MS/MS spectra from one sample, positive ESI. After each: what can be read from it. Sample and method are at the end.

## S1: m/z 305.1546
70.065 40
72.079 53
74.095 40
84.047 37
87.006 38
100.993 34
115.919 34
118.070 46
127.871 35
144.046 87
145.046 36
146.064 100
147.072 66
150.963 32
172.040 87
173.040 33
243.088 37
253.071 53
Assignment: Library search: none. Formula: undetermined. Low-mass fragments fit 87.006 C3H3O3+, 74.095 C4H12N+, 70.065 C4H8N+. It comes off at 44 s.

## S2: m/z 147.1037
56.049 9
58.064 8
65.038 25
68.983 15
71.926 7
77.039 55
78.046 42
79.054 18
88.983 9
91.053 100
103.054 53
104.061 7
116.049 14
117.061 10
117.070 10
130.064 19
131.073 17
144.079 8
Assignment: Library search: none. Formula: undetermined. Low-mass fragments fit 77.039 C6H5+. It comes off at 50 s.

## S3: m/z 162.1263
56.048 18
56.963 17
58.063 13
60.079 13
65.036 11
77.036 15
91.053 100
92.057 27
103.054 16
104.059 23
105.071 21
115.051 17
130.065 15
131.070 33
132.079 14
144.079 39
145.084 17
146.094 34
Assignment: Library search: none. Formula: undetermined. Precursor loses C3H9N to 103.054. Low-mass fragments fit 56.048 C3H6N+. It comes off at 50 s.

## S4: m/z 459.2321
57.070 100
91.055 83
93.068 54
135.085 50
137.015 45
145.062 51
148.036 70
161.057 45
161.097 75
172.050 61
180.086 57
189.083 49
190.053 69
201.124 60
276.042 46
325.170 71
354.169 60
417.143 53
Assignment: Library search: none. Formula: undetermined. Low-mass fragments fit 57.070 C4H9+. It comes off at 161 s.

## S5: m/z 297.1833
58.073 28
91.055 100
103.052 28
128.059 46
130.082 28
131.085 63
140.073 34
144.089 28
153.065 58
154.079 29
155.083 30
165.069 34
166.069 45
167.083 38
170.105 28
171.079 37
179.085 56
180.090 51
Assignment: Ion formula probably C20H25O2+. Much of the strong signal is not assigned to this ion. It comes off at 173 s.

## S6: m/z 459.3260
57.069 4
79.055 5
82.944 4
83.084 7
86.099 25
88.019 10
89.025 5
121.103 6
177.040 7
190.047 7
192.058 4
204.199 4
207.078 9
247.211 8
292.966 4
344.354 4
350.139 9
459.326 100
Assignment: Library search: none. Formula: undetermined. Low-mass fragments fit 79.055 C6H7+, 57.069 C4H9+. It comes off at 203 s.

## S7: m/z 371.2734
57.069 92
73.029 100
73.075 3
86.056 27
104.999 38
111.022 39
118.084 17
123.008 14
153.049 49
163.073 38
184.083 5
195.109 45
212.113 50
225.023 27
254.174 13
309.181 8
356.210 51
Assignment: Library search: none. Formula: undetermined. Low-mass fragments fit 73.029 C3H5O2+, 57.069 C4H9+. It comes off at 205 s.

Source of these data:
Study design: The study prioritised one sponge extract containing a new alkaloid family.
Sample metadata: method: UPLC-QTOF MS/MS, Agilent 6545; run type: standard
Dataset: Marine Specimens Lab
Accession: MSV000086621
